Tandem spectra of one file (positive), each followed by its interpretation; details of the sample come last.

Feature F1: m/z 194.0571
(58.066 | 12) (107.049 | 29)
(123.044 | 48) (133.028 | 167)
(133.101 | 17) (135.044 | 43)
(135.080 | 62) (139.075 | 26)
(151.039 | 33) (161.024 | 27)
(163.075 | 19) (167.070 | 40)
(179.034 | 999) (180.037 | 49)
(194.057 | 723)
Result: Probably not a sample metabolite as such: calcium adduct ion, CaC4H14N2O4+. Estimated probability 0.63. Retention 2.2 min.

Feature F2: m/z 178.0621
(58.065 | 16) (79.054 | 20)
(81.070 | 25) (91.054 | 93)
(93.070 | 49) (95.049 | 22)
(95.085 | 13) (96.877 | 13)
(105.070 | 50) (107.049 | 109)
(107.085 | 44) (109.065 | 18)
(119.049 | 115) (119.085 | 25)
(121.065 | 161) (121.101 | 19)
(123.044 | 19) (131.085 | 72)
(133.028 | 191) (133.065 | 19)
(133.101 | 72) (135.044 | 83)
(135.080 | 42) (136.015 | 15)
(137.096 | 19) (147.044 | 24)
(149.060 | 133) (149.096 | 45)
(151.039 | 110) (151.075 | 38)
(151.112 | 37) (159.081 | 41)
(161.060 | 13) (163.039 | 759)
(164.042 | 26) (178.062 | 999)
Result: By mass alone: 121.065 C8H9O+, 107.049 C7H7O+, 105.070 C8H9+. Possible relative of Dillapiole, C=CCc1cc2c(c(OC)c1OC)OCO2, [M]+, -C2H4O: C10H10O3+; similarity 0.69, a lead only. Retention 2.2 min.

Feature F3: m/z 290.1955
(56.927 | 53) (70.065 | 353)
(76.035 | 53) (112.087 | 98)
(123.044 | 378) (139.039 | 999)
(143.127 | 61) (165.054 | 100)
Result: Best ion formula, uncertain: C14H28NO5+. A better scan would help confirm this. Estimated probability 0.89. Retention 2.3 min.
Annotated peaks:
  70.065 C4H8N+
  123.044 C7H7O2+
  139.039 C7H7O3+

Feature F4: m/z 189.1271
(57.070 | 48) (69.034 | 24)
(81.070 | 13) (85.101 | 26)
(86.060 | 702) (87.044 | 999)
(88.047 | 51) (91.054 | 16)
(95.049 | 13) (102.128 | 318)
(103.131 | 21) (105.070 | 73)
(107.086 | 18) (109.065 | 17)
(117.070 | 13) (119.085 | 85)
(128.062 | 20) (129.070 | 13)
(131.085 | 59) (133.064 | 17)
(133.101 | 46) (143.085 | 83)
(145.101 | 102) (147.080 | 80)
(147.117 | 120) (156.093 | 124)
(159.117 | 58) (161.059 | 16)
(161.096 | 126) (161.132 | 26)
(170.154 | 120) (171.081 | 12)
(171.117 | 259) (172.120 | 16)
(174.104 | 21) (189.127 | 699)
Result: Ion formula C13H17O+; adduct and structure open. Retention 2.3 min.

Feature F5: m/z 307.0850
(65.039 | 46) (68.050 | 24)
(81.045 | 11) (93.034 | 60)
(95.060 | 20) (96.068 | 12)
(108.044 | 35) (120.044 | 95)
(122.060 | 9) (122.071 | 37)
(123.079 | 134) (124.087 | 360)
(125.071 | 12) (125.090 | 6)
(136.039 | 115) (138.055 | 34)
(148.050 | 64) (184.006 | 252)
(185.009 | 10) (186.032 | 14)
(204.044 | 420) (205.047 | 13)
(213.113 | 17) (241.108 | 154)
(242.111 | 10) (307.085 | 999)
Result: Likely Cc1cc(C)nc(NS(=O)(=O)c2ccc(NC=O)cc2)n1 (C13H14N4O3S, [M+H]+). Estimated probability 0.73. Retention 2.4 min.
Annotated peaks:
  65.039 C5H5+
  68.050 C4H6N+
  93.034 C6H5O+
  95.060 C5H7N2+
  108.044 C6H6NO+
  120.044 C7H6NO+
  122.071 C6H8N3+
  123.079 C6H9N3+•
  124.087 C6H10N3+
  136.039 C7H6NO2+
  138.055 C7H8NO2+
  148.050 C7H6N3O+
  184.006 C7H6NO3S+
  204.044 C6H10N3O3S+
  213.113 C12H13N4+ (CH2O3S lost)
  241.108 C13H13N4O+ (H2O2S lost)
  307.085 C13H15N4O3S+ (precursor)
Structure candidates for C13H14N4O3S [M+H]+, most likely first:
  73% Cc1cc(C)nc(NS(=O)(=O)c2ccc(NC=O)cc2)n1
  27% other

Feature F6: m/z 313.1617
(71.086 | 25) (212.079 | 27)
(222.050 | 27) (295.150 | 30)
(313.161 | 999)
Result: Best ion formula, uncertain: C14H26NaO6+. A better scan would help confirm this. Retention 2.4 min.

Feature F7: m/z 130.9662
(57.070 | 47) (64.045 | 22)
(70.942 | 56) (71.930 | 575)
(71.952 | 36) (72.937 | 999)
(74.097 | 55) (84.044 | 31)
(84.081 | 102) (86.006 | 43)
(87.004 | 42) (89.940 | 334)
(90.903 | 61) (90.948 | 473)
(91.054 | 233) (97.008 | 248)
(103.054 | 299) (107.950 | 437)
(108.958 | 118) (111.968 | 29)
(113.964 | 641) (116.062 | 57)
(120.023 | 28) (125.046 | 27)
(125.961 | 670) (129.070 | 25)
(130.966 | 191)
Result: Reads as inorganic or metal-containing ion. Estimated probability 0.80. Retention 2.2 min.

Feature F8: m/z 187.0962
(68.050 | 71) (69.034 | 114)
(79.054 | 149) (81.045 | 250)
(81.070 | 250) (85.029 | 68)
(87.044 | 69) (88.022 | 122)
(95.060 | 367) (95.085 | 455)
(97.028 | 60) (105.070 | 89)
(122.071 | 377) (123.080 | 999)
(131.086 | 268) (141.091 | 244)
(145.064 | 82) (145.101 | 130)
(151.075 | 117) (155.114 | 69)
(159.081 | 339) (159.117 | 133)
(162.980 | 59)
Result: C9H15O4+; most likely C9H14O4 as [M+H]+. No structure assigned. Estimated probability 0.85. Retention 2.4 min.
Annotated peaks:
  69.034 C4H5O+
  79.054 C6H7+
  81.070 C6H9+
  85.029 C4H5O2+
  87.044 C4H7O2+
  95.085 C7H11+ (C2H4O4 lost)
  97.028 C5H5O2+ (C4H10O2 lost)
  105.070 C8H9+ (CH6O4 lost)
  123.080 C8H11O+ (CH2O2 + H2O lost)
  141.091 C8H13O2+ (CH2O2 lost)
  151.075 C9H11O2+ (2 H2O lost)

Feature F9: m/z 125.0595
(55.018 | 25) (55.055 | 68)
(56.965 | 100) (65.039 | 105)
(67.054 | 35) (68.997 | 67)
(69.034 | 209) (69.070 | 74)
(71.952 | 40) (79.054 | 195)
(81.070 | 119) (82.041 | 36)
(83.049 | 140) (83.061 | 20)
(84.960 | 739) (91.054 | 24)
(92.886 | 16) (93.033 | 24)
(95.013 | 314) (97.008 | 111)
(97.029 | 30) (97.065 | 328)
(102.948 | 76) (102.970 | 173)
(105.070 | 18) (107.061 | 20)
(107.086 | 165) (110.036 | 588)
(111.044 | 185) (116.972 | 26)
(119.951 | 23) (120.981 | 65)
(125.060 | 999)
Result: C7H9O2+; most likely C7H8O2 as [M+H]+. No structure assigned. Estimated probability 0.92. Retention 2.1 min.
Annotated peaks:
  55.055 C4H7+ (C3H2O2 lost)
  65.039 C5H5+ (C2H4O2 lost)
  67.054 C5H7+ (C2H2O2 lost)
  68.997 C3HO2+ (C4H8 lost)
  69.034 C4H5O+ (C3H4O lost)
  69.070 C5H9+ (C2O2 lost)
  79.054 C6H7+ (CH2O2 lost)
  81.070 C6H9+ (CO2 lost)
  83.049 C5H7O+ (C2H2O lost)
  95.013 C5H3O2+ (C2H6 lost)
  97.029 C5H5O2+ (C2H4 lost)
  97.065 C6H9O+ (CO lost)
  110.036 C6H6O2+•
  111.044 C6H7O2+ (CH2 lost)
  125.060 C7H9O2+ (precursor)
Structure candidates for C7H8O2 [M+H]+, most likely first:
  21% Guaiacol, COc1ccccc1O
  7% 4-Methoxyphenol, COc1ccc(O)cc1
  4% 3-methoxyphenol, COc1cccc(O)c1
  68% other

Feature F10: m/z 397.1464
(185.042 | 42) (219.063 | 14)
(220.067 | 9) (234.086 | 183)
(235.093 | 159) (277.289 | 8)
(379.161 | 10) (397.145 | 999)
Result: Tentatively Dihydrosyringin, COc1cc(CCCO)cc(OC)c1OC1OC(CO)C(O)C(O)C1O or a related isomer (C17H26O9, [M+Na]+). Likely class: Organooxygen compounds. Estimated probability 0.54. Retention 2.1 min.
Annotated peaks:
  185.042 C6H10NaO5+
  219.063 C10H12NaO4+
  234.086 C11H15NaO4+•
  235.093 C11H16NaO4+
  397.145 C17H26NaO9+ (precursor)
Structure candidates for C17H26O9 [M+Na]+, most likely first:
  54% Dihydrosyringin, COc1cc(CCCO)cc(OC)c1OC1OC(CO)C(O)C(O)C1O
  46% other

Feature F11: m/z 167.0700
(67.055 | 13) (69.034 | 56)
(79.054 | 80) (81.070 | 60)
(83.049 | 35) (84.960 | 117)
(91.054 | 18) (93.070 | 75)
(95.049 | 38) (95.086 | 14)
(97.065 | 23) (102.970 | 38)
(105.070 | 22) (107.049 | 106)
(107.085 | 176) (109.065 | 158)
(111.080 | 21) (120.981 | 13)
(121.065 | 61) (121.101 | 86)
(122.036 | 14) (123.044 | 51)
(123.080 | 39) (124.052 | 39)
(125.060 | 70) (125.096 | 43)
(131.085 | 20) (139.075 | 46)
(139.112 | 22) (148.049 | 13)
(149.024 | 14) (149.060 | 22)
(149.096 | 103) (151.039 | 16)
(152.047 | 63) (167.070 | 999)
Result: C9H11O3+; most likely C9H10O3 as [M+H]+. No structure assigned. Estimated probability 0.83. Retention 2.4 min.
Annotated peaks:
  67.055 C5H7+
  69.034 C4H5O+ (C5H6O2 lost)
  79.054 C6H7+ (C3H4O3 lost)
  81.070 C6H9+ (C3H2O3 lost)
  83.049 C5H7O+ (C4H4O2 lost)
  91.054 C7H7+ (C2H4O3 lost)
  93.070 C7H9+ (C2H2O3 lost)
  95.049 C6H7O+ (C3H4O2 lost)
  95.086 C7H11+ (C2O3 lost)
  97.065 C6H9O+ (C3H2O2 lost)
  105.070 C8H9+ (CH2O3 lost)
  107.049 C7H7O+ (C2H4O2 lost)
  109.065 C7H9O+ (C2H2O2 lost)
  111.080 C7H11O+ (C2O2 lost)
  121.065 C8H9O+ (CH2O2 lost)
  123.044 C7H7O2+ (C2H4O lost)
  123.080 C8H11O+ (CO2 lost)
  124.052 C7H8O2+•
  125.060 C7H9O2+ (C2H2O lost)
  139.075 C8H11O2+ (CO lost)
  149.060 C9H9O2+ (H2O lost)
  151.039 C8H7O3+ (CH4 lost)
  152.047 C8H8O3+•
  167.070 C9H11O3+ (precursor)

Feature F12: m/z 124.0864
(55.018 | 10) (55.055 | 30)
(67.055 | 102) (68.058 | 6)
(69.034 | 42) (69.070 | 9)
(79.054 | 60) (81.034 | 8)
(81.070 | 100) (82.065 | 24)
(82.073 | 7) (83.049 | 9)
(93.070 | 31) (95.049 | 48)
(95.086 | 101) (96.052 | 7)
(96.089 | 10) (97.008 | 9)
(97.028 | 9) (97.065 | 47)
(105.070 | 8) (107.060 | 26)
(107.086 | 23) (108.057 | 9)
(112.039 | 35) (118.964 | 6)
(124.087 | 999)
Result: C6H10N3+; most likely C6H9N3 as [M+H]+. No structure assigned. Retention 2.4 min.

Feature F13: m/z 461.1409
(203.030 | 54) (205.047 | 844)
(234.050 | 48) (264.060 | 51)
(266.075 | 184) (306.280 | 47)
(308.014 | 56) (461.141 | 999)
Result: C21H26NaO10+; most likely C21H26O10 as [M+Na]+. No structure assigned. Estimated probability 0.85. Retention 2.5 min.
Annotated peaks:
  205.047 C9H10NaO4+
  266.075 C11H15NaO6+•
  461.141 C21H26NaO10+ (precursor)
Structure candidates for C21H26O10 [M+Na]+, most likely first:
  23% COc1cc(C(=O)C(CO)Oc2c(OC)cc(C(O)C(O)CO)cc2OC)ccc1O (in silico)
  77% other

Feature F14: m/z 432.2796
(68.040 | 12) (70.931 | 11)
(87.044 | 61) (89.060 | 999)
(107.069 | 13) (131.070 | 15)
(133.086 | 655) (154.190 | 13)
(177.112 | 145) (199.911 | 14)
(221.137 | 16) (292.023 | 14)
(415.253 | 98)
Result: Likely Nonaethylene glycol, OCCOCCOCCOCCOCCOCCOCCOCCOCCO (C18H38O10, [M+NH4]+). Estimated probability 0.88. Retention 2.5 min.
Annotated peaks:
  87.044 C4H7O2+
  89.060 C4H9O2+
  133.086 C6H13O3+
  177.112 C8H17O4+
  415.253 C18H39O10+ (NH3 lost)
Structure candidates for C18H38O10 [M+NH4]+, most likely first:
  88% Nonaethylene glycol, OCCOCCOCCOCCOCCOCCOCCOCCOCCO
  12% other

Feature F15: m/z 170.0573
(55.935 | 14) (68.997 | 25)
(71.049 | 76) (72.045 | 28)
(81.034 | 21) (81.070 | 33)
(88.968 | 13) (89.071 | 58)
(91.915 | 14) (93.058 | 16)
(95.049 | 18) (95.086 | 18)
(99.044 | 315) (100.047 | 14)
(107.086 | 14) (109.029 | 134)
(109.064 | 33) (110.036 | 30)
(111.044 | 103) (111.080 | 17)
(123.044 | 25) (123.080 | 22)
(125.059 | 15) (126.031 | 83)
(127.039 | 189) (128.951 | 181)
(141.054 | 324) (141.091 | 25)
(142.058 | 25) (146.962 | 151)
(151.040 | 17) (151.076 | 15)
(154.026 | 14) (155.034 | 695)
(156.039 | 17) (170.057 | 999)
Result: By mass alone: 155.034 C7H7O4+, 141.054 C7H9O3+, 127.039 C6H7O3+, 111.044 C6H7O2+, 109.029 C6H5O2+, 99.044 C5H7O2+, 71.049 C4H7O+. Retention 2.1 min.

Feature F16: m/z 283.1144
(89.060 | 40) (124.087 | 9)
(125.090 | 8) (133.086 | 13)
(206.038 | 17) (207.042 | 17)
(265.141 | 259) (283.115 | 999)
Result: Best ion formula, uncertain: C12H20NaO6+. This ion alone may not settle the call. Retention 2.5 min.

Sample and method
Organism: Homo sapiens
MS platform: Q Exactive
Extract: ethanol-water (9:1)
Method: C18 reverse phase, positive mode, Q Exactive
Time: visit 2
Treatment: sleep restriction/sleep loss
Material: stool
Dataset: ONR Primary - Stool
Repository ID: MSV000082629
